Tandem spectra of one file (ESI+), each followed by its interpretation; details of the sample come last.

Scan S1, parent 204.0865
82.066  29 C5H8N+
83.050  71 C5H7O+
84.045  52 C4H6NO+
85.029  34 C4H5O2+
97.065  57 C6H9O+
98.061  27 C5H8NO+
111.044  80 C6H7O2+
126.055  100 C6H8NO2+
128.071  39 C6H10NO2+
130.050  57 C5H8NO3+
138.055  99 C7H8NO2+
144.066  75 C6H10NO3+
168.066  35 C8H10NO3+
168.102  60
172.133  41
186.078  32 C8H12NO4+
186.112  40
204.086  40 C8H14NO5+ (precursor)
Interpretation: Ion formula C8H14NO5+; adduct and structure open. This scan alone may not settle the call. It comes off at 63 s.

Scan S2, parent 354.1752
75.045  40 C3H7O2+
85.029  15 C4H5O2+
96.045  21 C5H6NO+
98.061  17 C5H8NO+
99.045  16 C5H7O2+
110.060  20 C6H8NO+
111.044  19 C6H7O2+
142.087  16 C7H12NO2+
146.081  64 C6H12NO3+
160.097  44 C7H14NO3+
162.076  22 C6H12NO4+
290.104  25
304.139  36
319.092  23
322.149  100
336.111  37
337.102  54
337.139  33
Interpretation: Best ion formula, uncertain: C14H28NO9+. It comes off at 64 s.

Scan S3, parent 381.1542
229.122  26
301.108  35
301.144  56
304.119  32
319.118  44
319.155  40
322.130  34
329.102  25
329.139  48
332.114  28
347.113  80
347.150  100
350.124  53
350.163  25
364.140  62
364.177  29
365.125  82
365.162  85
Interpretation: Likely formula C19H24O8 ([M+H]+, ion C19H25O8+). It comes off at 261 s.

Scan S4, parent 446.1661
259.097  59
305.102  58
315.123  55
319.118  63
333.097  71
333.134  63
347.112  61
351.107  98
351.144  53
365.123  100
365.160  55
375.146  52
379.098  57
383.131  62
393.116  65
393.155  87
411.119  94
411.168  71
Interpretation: Best ion formula, uncertain: C19H28NO11+. It comes off at 273 s.

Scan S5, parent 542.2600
101.060  100 C5H9O2+
135.080  19 C9H11O+
181.086  19 C10H13O3+
253.124  19 C17H17O2+
281.118  19 C18H17O3+
299.128  20
313.144  21
341.139  22
355.155  22
373.163  21
383.146  20
401.158  21
415.173  20
433.188  25 C23H29O8+
443.162  21
461.176  23
475.192  22
493.216  23
Interpretation: Likely formula C26H36O11 ([M+NH4]+, ion C26H40NO11+). It comes off at 565 s.

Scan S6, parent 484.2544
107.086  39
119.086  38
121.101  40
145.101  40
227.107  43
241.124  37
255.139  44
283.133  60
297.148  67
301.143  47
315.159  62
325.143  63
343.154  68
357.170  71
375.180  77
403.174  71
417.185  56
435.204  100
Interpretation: Likely formula C24H34O9 ([M+NH4]+, ion C24H38NO9+). It comes off at 586 s.

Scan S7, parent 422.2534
133.101  30 C10H13+
225.128  32 C16H17O+
239.143  32
253.158  35
271.170  33 C18H23O2+
285.149  36
285.185  40
295.169  45 C20H23O2+
313.143  35
313.180  100
327.196  51 C21H27O3+
331.190  35
341.174  64
345.206  56 C21H29O4+
355.191  47 C22H27O4+
373.201  98
387.218  30 C23H31O5+
405.229  97 C23H33O6+
Interpretation: Likely formula C23H32O6 ([M+NH4]+, ion C23H36NO6+). It comes off at 616 s.

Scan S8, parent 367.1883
95.086  15 C7H11+
107.086  18 C8H11+
109.102  13 C8H13+
119.086  12 C9H11+
121.101  19 C9H13+
123.081  13 C8H11O+
133.101  12 C10H13+
137.096  11 C9H13O+
145.101  10 C11H13+
159.117  18 C12H15+
171.117  11 C13H15+
173.133  13 C13H17+
211.149  10 C16H19+
307.133  11 C18H20NaO3+
307.170  26 C21H23O2+
318.179  11
335.164  14 C20H24NaO3+
367.189  100 C21H28NaO4+ (precursor)
Interpretation: Best ion formula, uncertain: C21H28NaO4+. It comes off at 627 s.

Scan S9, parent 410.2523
89.060  27
117.055  67 C5H9O3+
171.117  24 C13H15+
187.148  20 C14H19+
227.143  23
241.159  33
255.139  24
259.170  29 C17H23O2+
269.154  38
273.185  26
283.169  48 C19H23O2+
287.165  24
301.181  76 C19H25O3+
329.175  58 C20H25O4+
333.207  27 C20H29O4+
343.192  33 C21H27O4+
361.201  100
393.226  20
Interpretation: Likely formula C22H32O6 ([M+NH4]+, ion C22H36NO6+). It comes off at 630 s.

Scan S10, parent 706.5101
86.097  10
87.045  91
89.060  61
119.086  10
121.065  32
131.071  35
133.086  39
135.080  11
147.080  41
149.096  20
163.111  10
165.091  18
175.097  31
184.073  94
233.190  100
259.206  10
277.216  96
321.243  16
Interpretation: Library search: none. No confident formula. Fragments with one fitting formula: 133.086 C6H13O3+, 131.071 C6H11O3+, 121.065 C8H9O+, 119.086 C9H11+, 89.060 C4H9O2+, 87.045 C4H7O2+, 86.097 C5H12N+. It comes off at 646 s.

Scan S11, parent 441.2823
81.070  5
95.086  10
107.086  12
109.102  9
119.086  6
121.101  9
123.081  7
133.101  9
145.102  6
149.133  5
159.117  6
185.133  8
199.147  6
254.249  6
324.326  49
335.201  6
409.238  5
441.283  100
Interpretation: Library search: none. No confident formula. Fragments with one fitting formula: 159.117 C12H15+, 149.133 C11H17+, 145.102 C11H13+, 133.101 C10H13+, 123.081 C8H11O+, 121.101 C9H13+, 119.086 C9H11+, 109.102 C8H13+, 107.086 C8H11+, 95.086 C7H11+, 81.070 C6H9+. It comes off at 650 s.

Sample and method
Source given for the study: environmental samples
Acquired on: Q Exactive
Extract: solid-phase extraction, PPL cartridge
Setting: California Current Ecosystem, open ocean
Material: seawater dissolved organic matter
Project: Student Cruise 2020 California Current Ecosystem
Tags: DOM, Ocean, CCE
